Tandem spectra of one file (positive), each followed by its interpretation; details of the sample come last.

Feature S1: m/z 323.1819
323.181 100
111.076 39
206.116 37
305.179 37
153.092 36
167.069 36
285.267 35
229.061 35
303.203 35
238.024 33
Unassigned. tR 4.2 min.

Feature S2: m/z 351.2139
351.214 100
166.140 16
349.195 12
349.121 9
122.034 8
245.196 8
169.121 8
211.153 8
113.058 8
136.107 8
Best ion formula, uncertain: C18H32NaO5+. This ion alone may not settle the call. tR 4.2 min.

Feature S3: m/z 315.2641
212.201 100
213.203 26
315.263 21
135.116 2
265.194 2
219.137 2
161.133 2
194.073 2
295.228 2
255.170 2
Ion formula C17H35N2O3+; adduct and structure open. This scan alone may not settle the call. tR 4.2 min.
Assigned peaks: 212.201: C13H26NO+ | 315.263: C17H35N2O3+ (precursor)
Chance of each structure for C17H34N2O3 [M+H]+: 0.15 2-[3-(decanoylamino)propyl-dimethylazaniumyl]acetate, CCCCCCCCCC(=O)NCCC[N+](C)(C)CC(=O)[O-] | 0.85 not listed

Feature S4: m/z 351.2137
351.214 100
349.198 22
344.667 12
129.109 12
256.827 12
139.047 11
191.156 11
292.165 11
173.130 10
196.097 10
Best ion formula, uncertain: C18H32NaO5+. This ion alone may not settle the call. tR 4.2 min.

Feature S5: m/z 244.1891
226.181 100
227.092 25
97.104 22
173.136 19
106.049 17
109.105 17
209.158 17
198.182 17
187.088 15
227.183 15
Neutral losses: CH2O2 to 198.182. tR 4.2 min.

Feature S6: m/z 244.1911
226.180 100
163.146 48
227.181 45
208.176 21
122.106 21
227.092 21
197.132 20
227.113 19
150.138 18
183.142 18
Ion C13H26NO3+, likely [M+H]+ of C13H25NO3; structure open. Some main peaks are unassigned, so the spectrum may be mixed. tR 4.3 min.

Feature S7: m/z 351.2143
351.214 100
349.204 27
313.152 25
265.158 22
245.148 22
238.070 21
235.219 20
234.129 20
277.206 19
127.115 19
No confident match or formula. tR 4.3 min.

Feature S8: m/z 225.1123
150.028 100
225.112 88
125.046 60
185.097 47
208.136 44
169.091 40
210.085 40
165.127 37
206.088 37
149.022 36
Best ion formula, uncertain: C12H17O4+. This scan alone may not settle the call. Some main peaks are unassigned, so the spectrum may be mixed. tR 4.4 min.

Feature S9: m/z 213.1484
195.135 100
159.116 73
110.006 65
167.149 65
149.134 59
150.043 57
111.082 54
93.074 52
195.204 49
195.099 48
Best ion formula, uncertain: C12H21O3+. Some main peaks are unassigned, so the spectrum may be mixed. tR 4.4 min.

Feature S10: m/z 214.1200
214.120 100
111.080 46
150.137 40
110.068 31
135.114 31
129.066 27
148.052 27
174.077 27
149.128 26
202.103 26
Ion formula C12H17NNaO+; adduct and structure open. This ion alone may not settle the call. Some main peaks are unassigned, so the spectrum may be mixed. tR 4.4 min.

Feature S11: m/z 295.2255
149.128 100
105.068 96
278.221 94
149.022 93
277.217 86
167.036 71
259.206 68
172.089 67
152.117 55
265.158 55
Unassigned. tR 4.4 min.

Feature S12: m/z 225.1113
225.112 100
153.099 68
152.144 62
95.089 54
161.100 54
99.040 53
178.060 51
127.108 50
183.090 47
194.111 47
Best ion formula, uncertain: C12H17O4+. This scan alone may not settle the call. Some main peaks are unassigned, so the spectrum may be mixed. tR 4.4 min.

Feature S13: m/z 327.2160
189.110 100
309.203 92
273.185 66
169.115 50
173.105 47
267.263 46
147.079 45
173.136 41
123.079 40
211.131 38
Best ion formula, uncertain: C18H31O5+. This scan alone may not settle the call. Some main peaks are unassigned, so the spectrum may be mixed. tR 4.4 min.

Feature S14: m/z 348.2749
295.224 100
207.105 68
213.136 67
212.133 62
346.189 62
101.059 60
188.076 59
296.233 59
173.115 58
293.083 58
Best ion formula, uncertain: C18H38NO5+. Some main peaks are unassigned, so the spectrum may be mixed. tR 4.4 min.

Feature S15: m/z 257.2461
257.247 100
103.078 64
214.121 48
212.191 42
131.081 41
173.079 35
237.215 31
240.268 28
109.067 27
Best ion formula, uncertain: C16H33O2+. This scan alone may not settle the call. Some main peaks are unassigned, so the spectrum may be mixed. tR 4.4 min.

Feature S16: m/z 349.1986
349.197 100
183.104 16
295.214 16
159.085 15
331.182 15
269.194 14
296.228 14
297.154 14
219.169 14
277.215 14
Best ion formula, uncertain: C18H30NaO5+. This scan alone may not settle the call. Some main peaks are unassigned, so the spectrum may be mixed. tR 4.4 min.

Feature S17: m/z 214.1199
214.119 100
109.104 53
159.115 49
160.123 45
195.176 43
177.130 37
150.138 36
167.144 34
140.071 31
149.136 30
Ion formula C12H17NNaO+; adduct and structure open. This ion alone may not settle the call. Some main peaks are unassigned, so the spectrum may be mixed. tR 4.5 min.

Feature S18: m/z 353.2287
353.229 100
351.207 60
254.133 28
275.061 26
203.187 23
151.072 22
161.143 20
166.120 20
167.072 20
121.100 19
Best ion formula, uncertain: C18H34NaO5+. This ion alone may not settle the call. Some main peaks are unassigned, so the spectrum may be mixed. tR 4.5 min.

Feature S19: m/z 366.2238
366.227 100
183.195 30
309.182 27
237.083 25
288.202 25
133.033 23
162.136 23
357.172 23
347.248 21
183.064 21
Best ion formula, uncertain: C18H33NNaO5+. This ion alone may not settle the call. Some main peaks are unassigned, so the spectrum may be mixed. tR 4.5 min.

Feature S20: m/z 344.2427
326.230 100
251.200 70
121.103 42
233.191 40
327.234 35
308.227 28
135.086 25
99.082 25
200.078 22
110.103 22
Best ion formula, uncertain: C18H34NO5+. Some main peaks are unassigned, so the spectrum may be mixed. tR 4.5 min.

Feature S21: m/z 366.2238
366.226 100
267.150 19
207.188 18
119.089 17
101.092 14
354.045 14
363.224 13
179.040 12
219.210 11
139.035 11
Best ion formula, uncertain: C18H33NNaO5+. This ion alone may not settle the call. tR 4.5 min.

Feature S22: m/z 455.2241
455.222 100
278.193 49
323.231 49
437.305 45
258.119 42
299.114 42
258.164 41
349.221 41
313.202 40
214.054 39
Best ion formula, uncertain: C21H36NaO9+. This ion alone may not settle the call. Some main peaks are unassigned, so the spectrum may be mixed. tR 4.5 min.

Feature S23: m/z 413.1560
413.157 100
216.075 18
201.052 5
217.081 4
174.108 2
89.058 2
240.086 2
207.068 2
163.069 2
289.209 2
Ion C21H26NaO7+, likely [M+Na]+ of C21H26O7; structure open. tR 4.5 min.
Assigned peaks: 201.052: C10H10NaO3+ | 216.075: C11H13NaO3+• | 413.157: C21H26NaO7+ (precursor)

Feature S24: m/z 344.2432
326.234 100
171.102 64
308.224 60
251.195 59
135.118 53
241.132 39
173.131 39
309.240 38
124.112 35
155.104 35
Ion formula C18H34NO5+; adduct and structure open. tR 4.5 min.

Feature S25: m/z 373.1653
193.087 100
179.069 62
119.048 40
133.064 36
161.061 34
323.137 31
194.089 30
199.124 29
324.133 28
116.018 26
Ion C21H25O6+, likely [M+H]+ of C21H24O6; structure open. Some main peaks are unassigned, so the spectrum may be mixed. tR 4.5 min.

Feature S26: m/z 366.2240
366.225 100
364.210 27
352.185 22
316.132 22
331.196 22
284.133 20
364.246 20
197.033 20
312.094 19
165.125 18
Best ion formula, uncertain: C18H33NNaO5+. This ion alone may not settle the call. Some main peaks are unassigned, so the spectrum may be mixed. tR 4.5 min.

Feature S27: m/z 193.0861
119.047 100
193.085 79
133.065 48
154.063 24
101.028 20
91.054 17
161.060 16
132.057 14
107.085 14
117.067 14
Ion formula C11H13O3+; adduct and structure open. tR 4.6 min.

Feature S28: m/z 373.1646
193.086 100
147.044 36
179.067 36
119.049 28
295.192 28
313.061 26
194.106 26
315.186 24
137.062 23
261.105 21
Ion C21H25O6+, likely [M+H]+ of C21H24O6; structure open. Some main peaks are unassigned, so the spectrum may be mixed. tR 4.6 min.

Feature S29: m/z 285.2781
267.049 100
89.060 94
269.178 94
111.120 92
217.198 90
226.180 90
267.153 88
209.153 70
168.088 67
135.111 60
By mass alone: 89.060 C4H9O2+. Commonly read as 89.060 (polyethylene glycol unit), though other structures fit. tR 4.6 min.

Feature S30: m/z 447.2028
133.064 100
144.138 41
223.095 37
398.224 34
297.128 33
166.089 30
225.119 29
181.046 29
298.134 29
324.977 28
Best ion formula, uncertain: C24H31O8+. This scan alone may not settle the call. Some main peaks are unassigned, so the spectrum may be mixed. tR 4.6 min.

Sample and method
Organism or sample type: Homo sapiens
Instrument: maXis
Preparation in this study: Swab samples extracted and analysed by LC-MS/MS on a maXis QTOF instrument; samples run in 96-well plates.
Sample metadata: material: skin of right hand
Project: Amazon skin and environmental samples
